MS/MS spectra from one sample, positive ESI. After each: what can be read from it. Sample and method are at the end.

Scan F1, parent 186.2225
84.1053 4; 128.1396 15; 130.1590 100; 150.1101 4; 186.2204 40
Ion formula probably C12H28N+. Retention 25.1 min.
Fragment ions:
m/z 130.1590 C8H20N+ (C4H8 lost)
m/z 186.2204 precursor

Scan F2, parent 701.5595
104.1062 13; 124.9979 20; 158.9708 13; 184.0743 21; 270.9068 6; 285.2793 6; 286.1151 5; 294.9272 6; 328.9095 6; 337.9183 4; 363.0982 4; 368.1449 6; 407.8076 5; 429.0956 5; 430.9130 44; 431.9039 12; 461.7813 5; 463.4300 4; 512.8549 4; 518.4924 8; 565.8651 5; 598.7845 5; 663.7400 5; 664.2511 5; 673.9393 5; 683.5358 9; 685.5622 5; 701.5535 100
Ion formula probably C39H78N2O6P+. Retention 29.3 min.

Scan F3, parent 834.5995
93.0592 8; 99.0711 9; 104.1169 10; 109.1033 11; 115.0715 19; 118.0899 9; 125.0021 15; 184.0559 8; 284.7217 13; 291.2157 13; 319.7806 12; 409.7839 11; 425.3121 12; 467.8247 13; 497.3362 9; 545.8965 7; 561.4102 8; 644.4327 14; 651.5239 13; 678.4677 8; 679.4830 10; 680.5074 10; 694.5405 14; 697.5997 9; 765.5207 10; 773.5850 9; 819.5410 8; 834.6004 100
Ion formula probably C46H86NNaO8P+. Another ion of the same compound would help confirm this. Retention 25.3 min.

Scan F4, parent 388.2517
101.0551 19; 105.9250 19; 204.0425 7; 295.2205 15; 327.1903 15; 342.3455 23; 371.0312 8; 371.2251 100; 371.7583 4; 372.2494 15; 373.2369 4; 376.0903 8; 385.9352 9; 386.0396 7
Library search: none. No confident formula. Neutral losses: NH3 to 371.2251. Retention 25.8 min.

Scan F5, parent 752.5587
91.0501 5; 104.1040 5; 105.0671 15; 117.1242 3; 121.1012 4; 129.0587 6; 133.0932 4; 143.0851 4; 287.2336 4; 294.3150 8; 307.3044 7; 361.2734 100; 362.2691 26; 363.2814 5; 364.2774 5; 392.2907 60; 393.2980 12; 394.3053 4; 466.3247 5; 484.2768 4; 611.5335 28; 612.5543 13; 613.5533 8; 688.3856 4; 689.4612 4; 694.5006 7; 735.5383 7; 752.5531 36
A weak lead: PE O-38:5, C43H78NO7P, [M+H]+. Retention 25.2 min.
Fragment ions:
m/z 121.1012 C9H13+
m/z 294.3150 C20H40N+
m/z 361.2734 C23H37O3+
m/z 362.2691 C22H36NO3+
m/z 393.2980 C24H41O4+
m/z 466.3247 C23H49NO6P+
m/z 613.5533 C41H73O3+
m/z 752.5531 precursor

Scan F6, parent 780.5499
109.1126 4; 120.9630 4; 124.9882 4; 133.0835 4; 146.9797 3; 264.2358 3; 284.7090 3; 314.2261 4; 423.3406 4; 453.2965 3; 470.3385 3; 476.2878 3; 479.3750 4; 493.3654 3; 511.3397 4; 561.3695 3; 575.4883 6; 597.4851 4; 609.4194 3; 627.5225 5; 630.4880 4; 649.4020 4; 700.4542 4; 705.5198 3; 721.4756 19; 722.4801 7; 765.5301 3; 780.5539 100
Likely the lipid PC O-34:3;O (C42H80NO8P, [M+Na]+). Retention 25.6 min.
Fragment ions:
m/z 453.2965 C22H46O7P+
m/z 476.2878 C25H44NNaO4P+
m/z 479.3750 C29H51O5+
m/z 493.3654 C26H54O6P+
m/z 511.3397 C25H52O8P+
m/z 721.4756 C39H71NaO8P+ (C3H9N lost)
m/z 780.5539 precursor

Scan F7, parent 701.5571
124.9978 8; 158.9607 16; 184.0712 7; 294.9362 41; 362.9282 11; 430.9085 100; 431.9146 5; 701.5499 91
Ion formula probably C39H78N2O6P+. Much of the strong signal is not assigned to this ion. Retention 29.1 min.

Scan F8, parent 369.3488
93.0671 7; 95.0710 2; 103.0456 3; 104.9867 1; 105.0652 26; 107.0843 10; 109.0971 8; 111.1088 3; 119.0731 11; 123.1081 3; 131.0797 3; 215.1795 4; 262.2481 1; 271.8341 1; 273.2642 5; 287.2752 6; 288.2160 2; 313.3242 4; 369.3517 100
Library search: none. Tentative formulas, best first: C22H45N2O2+ (score 0.12, explains 58%). By mass alone: 131.0797 C5H11N2O2+. Retention 25.9 min.

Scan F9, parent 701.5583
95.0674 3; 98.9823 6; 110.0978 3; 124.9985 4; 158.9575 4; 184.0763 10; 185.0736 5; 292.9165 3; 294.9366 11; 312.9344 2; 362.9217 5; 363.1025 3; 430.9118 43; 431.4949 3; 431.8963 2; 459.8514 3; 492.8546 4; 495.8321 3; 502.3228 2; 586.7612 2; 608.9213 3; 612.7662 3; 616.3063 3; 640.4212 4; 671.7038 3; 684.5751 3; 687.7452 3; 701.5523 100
Ion formula probably C39H78N2O6P+. Retention 29.3 min.

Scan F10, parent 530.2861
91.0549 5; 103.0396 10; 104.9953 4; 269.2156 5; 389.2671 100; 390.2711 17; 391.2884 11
Ion formula probably C26H45NO8P+. Retention 25.3 min.
Fragment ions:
m/z 91.0549 C7H7+
m/z 103.0396 C4H7O3+
m/z 389.2671 C24H37O4+

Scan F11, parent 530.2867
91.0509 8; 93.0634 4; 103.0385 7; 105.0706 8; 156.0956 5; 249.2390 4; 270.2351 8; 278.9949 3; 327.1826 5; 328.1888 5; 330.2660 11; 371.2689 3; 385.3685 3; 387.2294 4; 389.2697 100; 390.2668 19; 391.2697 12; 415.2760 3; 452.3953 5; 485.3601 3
Ion formula probably C26H45NO8P+. Retention 25.8 min.
Fragment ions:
m/z 103.0385 C4H7O3+
m/z 105.0706 C8H9+
m/z 328.1888 C13H31NO6P+
m/z 389.2697 C24H37O4+

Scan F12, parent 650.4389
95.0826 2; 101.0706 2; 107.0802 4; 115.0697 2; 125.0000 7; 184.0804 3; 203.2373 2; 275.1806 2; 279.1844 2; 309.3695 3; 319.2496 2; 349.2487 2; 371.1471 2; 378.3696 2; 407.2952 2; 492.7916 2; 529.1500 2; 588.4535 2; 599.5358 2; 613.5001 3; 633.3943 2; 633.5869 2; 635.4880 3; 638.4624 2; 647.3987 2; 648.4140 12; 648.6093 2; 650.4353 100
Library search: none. No confident formula. By mass alone: 107.0802 C3H11N2O2+, 101.0706 C4H9N2O+. Retention 25.2 min.

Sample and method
Organism or sample type: Homo sapiens
Acquired on: micrOTOF-Q II
Sample: clinical group: COVID-19 (SARS-CoV-2), hospitalized; method: reverse phase C18, ESI positive, micrOTOF-Q II; extract: acetonitrile-methanol (1:1); material: blood
Title: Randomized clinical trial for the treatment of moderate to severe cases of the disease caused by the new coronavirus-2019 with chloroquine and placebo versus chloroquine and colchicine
Keywords: SARS-CoV-2, Covid-19, chloroquine, colchicine, CoronaMassKB
